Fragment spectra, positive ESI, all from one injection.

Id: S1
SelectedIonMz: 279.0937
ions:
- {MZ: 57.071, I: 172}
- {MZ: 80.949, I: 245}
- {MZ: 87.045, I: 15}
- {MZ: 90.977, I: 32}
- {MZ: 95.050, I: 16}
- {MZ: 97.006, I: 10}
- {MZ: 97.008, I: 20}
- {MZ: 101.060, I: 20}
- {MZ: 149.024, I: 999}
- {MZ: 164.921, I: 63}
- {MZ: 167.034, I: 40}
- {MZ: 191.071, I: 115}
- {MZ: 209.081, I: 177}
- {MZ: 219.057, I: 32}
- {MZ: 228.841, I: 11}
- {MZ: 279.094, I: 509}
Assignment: Ion formula probably C18H16OP+. Much of the strong signal is not assigned to this ion. The spectrum may be mixed. Retention time: 0.5 min. CE 27.5.

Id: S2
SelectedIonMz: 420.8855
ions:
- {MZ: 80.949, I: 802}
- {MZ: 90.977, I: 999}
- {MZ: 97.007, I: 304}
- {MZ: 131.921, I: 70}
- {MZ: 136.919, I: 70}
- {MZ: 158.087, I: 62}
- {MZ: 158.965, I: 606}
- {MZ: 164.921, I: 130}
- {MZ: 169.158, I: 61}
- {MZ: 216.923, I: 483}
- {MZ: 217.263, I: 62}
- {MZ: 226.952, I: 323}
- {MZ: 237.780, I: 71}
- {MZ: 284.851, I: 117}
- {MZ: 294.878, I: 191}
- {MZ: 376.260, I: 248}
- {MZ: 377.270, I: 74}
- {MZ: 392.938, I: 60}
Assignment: Reads as inorganic or metal-containing ion. Retention time: 0.5 min. CE 27.5.

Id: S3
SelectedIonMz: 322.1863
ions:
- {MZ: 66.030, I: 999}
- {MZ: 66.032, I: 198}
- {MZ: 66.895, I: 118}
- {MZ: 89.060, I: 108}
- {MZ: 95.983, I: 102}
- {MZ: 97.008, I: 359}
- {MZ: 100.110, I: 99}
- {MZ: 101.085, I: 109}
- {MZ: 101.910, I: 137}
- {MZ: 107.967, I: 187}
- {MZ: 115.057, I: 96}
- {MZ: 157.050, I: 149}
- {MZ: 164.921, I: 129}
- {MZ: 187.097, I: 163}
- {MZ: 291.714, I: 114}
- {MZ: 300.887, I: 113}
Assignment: Small ions: 89.060 C4H9O2+. No formula scored well. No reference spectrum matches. Retention time: 0.5 min. CE 27.5.

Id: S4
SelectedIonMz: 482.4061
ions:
- {MZ: 89.060, I: 989}
- {MZ: 90.977, I: 212}
- {MZ: 95.993, I: 118}
- {MZ: 97.008, I: 245}
- {MZ: 133.086, I: 999}
- {MZ: 149.117, I: 165, ion: "C7H17O3+"}
- {MZ: 161.109, I: 99}
- {MZ: 164.921, I: 178}
- {MZ: 177.113, I: 300}
- {MZ: 209.165, I: 114}
- {MZ: 220.935, I: 292}
- {MZ: 271.156, I: 106}
- {MZ: 271.171, I: 115}
- {MZ: 283.176, I: 456, ion: "C12H27O7+"}
- {MZ: 288.922, I: 317}
- {MZ: 306.852, I: 135}
- {MZ: 314.257, I: 96}
- {MZ: 328.691, I: 106}
Assignment: Likely formula C25H52O7 ([M+NH4]+, ion C25H56NO7+). A better scan would help confirm this. Retention time: 0.5 min. CE 27.5.
Ranked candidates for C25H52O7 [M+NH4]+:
- CCCCCCCCCCCCCOCCOCCOCCOCCOCCOCCO, p=0.27
- CCCCCCCCCCCC(C)OCCOCCOCCOCCOCCOCCO (in silico), p=0.03
- something else, p=0.70

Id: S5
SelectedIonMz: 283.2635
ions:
- {MZ: 57.071, I: 140, ion: "C4H9+"}
- {MZ: 67.055, I: 113, ion: "C5H7+"}
- {MZ: 69.071, I: 177, ion: "C5H9+"}
- {MZ: 81.071, I: 291, ion: "C6H9+"}
- {MZ: 83.086, I: 190, ion: "C6H11+"}
- {MZ: 89.060, I: 343}
- {MZ: 95.086, I: 646, ion: "C7H11+"}
- {MZ: 97.006, I: 174}
- {MZ: 97.009, I: 157}
- {MZ: 97.102, I: 245, ion: "C7H13+"}
- {MZ: 109.102, I: 346, ion: "C8H13+"}
- {MZ: 123.117, I: 178, ion: "C9H15+"}
- {MZ: 135.117, I: 189, ion: "C10H15+"}
- {MZ: 149.133, I: 221, ion: "C11H17+"}
- {MZ: 164.921, I: 462}
- {MZ: 247.243, I: 118, ion: "C18H31+"}
- {MZ: 280.860, I: 106}
- {MZ: 283.264, I: 999, ion: "C18H35O2+ precursor"}
Assignment: Likely formula C18H34O2 ([M+H]+, ion C18H35O2+). Retention time: 0.5 min. CE 27.5.

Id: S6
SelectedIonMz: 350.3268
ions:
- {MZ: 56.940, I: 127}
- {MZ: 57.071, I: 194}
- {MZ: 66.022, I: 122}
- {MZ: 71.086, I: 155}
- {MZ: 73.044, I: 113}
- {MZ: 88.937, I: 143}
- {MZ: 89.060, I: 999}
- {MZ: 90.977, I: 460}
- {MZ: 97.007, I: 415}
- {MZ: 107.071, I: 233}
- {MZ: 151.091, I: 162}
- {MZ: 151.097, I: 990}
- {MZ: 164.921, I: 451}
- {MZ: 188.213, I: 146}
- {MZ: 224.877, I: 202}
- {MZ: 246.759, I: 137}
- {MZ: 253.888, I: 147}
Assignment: Likely formula C19H40O4 ([M+NH4]+, ion C19H44NO4+). Much of the strong signal is not assigned to this ion. Retention time: 0.5 min. CE 27.5.

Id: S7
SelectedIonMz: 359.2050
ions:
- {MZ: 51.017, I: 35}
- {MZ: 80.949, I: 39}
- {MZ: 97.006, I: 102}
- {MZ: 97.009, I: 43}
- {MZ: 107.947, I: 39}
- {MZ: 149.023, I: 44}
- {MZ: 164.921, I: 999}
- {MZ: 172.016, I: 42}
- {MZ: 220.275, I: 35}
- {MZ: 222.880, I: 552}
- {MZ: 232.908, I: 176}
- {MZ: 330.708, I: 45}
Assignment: Ion formula probably C21H28NO4+. What was isolated is the M+1 isotope of that ion. The spectrum may be mixed. Retention time: 0.5 min. CE 27.5.

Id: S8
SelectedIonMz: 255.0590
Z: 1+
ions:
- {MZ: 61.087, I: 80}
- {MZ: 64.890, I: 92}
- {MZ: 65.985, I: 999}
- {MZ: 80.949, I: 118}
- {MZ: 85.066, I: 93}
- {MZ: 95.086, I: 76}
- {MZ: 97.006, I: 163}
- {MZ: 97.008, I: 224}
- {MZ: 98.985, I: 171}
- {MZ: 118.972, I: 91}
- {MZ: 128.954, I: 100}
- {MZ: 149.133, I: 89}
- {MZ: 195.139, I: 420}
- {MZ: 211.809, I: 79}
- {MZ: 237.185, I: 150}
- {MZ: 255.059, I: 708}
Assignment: No formula scored well. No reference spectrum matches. Retention time: 0.4 min. CE 27.5.

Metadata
Organism or sample type: Homo sapiens
Instrument: Thermo Q Exactive Orbitrap
Sample metadata: treatment: adipogenic differentiation cocktail; extract: ACN phase; time: day 12; method: ACN phase; reversed phase C18; positive mode; strain: TERT-hWA; material: Adipocyte spheroids
Data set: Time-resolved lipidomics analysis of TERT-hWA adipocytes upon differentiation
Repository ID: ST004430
